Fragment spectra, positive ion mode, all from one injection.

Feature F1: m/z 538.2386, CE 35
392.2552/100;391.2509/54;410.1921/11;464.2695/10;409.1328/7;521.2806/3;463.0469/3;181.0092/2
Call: Unassigned. RT 4001 s.

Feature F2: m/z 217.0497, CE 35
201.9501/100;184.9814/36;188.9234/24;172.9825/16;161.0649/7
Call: Probably not a sample metabolite as such: iron adduct ion, FeC6H18O3Na+. This scan alone may not settle the call. RT 4049 s.

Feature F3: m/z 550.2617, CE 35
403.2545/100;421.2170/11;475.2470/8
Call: Ranked ion formulas (unconfirmed): C32H40NO5S+, score 0.59. If right, neutral C32H39NO5S, [M+H]+. If C32H40NO5S+: peaks explained: 475.2470 C30H35O5+, 421.2170 C30H29O2+. RT 4185 s.

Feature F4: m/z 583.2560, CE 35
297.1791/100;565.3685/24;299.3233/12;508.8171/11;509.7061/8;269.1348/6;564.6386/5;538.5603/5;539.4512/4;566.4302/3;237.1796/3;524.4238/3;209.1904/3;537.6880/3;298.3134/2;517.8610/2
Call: Ranked ion formulas (unconfirmed): C23H44N4O9PS+, score 0.26. RT 4096 s.

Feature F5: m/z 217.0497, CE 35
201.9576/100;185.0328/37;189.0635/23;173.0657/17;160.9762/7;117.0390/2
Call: Probably not a sample metabolite as such: iron adduct ion, FeC6H18O3Na+. This scan alone may not settle the call. RT 4047 s.

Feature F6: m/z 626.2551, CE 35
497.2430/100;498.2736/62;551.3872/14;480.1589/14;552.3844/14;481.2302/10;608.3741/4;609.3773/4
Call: Ranked ion formulas (unconfirmed): C35H39F3NO4S+, score 0.16. RT 3985 s.

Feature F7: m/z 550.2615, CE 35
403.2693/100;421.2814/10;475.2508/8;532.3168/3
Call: Ranked ion formulas (unconfirmed): C26H41NNaO10+, score 0.45. RT 4182 s.

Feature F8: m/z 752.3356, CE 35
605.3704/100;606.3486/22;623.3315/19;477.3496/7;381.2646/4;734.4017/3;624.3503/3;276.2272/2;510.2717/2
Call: Ranked ion formulas (unconfirmed): C41H49F3N3O5S+, score 0.14. RT 3951 s.

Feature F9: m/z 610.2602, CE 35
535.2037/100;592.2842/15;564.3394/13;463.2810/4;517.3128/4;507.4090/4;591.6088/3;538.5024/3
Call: Ranked ion formulas (unconfirmed): C28H40N3O12+, score 0.09. RT 4099 s.

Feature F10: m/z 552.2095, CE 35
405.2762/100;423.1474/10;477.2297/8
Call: Ranked ion formulas (unconfirmed): C28H36FKN3O3S+, score 0.13. The spectrum may be mixed. RT 4187 s.

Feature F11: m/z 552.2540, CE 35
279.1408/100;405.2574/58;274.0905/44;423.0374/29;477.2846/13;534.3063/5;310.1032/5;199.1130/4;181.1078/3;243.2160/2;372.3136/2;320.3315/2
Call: No confident match or formula. RT 4131 s.

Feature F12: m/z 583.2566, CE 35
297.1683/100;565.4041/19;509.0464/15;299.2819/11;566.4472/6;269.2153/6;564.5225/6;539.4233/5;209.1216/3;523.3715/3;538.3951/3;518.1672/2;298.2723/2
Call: Ranked ion formulas (unconfirmed): C23H44N4O9PS+, score 0.23. RT 4101 s.

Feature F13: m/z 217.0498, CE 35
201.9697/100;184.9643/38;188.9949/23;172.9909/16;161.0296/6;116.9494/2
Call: Probably not a sample metabolite as such: iron adduct ion, FeC6H18O3Na+. This scan alone may not settle the call. RT 4071 s.

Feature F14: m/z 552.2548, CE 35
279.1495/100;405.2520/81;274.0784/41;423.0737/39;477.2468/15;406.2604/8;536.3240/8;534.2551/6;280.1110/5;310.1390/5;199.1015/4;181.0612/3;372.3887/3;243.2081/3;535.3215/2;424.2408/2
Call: Ranked ion formulas (unconfirmed): C26H38N3O10+, score 0.21. RT 4137 s.

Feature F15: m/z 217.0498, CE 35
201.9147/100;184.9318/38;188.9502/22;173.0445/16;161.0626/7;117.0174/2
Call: Composition C12H9O4+; not identified further. This scan alone may not settle the call. Some main peaks are unassigned, so the spectrum may be mixed. RT 4074 s.

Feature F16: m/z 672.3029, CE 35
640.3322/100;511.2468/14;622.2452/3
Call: Ranked ion formulas (unconfirmed): C42H43FN3O2S+, score 0.19. RT 4119 s.

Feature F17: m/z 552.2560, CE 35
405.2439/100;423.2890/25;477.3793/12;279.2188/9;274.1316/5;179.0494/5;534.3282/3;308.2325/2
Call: Ranked ion formulas (unconfirmed): C27H42N3O5S2+, score 0.24. RT 4157 s.

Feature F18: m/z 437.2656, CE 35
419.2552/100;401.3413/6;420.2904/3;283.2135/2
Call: Neutral losses: H2O to 419.2552. RT 4158 s.

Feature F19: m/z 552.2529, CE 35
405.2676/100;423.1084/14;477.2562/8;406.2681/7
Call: Ranked ion formulas (unconfirmed): C30H38N3O5S+, score 0.13. RT 4209 s.

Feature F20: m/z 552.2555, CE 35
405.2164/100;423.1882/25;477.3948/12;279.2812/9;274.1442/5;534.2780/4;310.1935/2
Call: Ranked ion formulas (unconfirmed): C26H38N3O10+, score 0.14. RT 4160 s.

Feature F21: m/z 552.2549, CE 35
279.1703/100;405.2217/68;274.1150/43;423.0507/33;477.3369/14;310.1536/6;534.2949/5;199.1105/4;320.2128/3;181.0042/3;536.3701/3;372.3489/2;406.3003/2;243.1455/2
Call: Ranked ion formulas (unconfirmed): C26H38N3O10+, score 0.17. RT 4134 s.

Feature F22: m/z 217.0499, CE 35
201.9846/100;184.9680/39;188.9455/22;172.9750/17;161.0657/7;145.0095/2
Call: Probably not a sample metabolite as such: iron adduct ion, FeC6H18O3Na+. This scan alone may not settle the call. RT 4044 s.

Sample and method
Listed for the study as a whole: Petroselinum crispum, blank sample
Instrument: LTQ-FT (Thermo Fisher Scientific)
Sample metadata: organism: Petroselinum crispum; cultivar: Paramount; treatment: cultivation shelf grown, 34S labeled
Study: LC-MS analysis of parsley
